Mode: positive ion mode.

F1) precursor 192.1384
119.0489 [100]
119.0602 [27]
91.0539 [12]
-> Not annotated. It comes off at 1414 s.

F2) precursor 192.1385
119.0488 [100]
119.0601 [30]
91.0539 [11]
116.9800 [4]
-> Not annotated. It comes off at 1045 s.

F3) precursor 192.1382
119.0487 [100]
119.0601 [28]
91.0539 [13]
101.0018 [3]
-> No confident match or formula. It comes off at 1363 s.

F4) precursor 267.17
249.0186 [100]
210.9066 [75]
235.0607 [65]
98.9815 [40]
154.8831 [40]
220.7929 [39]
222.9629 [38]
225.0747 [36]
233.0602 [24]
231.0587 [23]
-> No annotation. It comes off at 1209 s.

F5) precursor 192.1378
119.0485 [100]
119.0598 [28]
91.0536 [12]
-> Unassigned. It comes off at 1147 s.

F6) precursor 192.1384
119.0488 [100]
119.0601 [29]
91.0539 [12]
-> Unassigned. It comes off at 1122 s.

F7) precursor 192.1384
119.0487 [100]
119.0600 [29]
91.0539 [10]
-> Unknown. It comes off at 1490 s.

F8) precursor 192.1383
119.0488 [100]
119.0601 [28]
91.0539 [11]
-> No confident match or formula. It comes off at 1021 s.

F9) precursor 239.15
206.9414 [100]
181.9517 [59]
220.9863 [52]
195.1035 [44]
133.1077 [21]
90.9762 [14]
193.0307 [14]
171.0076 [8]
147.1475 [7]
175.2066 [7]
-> Not annotated. It comes off at 1329 s.

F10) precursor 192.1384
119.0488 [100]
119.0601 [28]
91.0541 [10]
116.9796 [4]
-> Unknown. It comes off at 1237 s.

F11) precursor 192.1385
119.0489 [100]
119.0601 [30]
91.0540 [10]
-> Unknown. It comes off at 1465 s.

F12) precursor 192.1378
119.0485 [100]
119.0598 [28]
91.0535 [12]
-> Unassigned. It comes off at 1184 s.

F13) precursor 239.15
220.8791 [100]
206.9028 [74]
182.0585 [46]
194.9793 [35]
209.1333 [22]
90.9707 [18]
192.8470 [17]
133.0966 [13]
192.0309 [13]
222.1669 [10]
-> Unknown. It comes off at 1181 s.

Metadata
Instrument: LTQ Orbitrap XL
Preparation in this study: LC-HRMS/MS on LTQ Orbitrap XL, positive electrospray ionization mode.
Study design: Non-target screening of polar organic contaminants in Swiss wastewater effluent using high resolution MS/MS.
Run details: method: positive mode, LTQ Orbitrap XL; material: wastewater effluent
Title: Characterising Swiss Wastewater with HR-MS/MS 2014
Keywords: Wastewater effluent
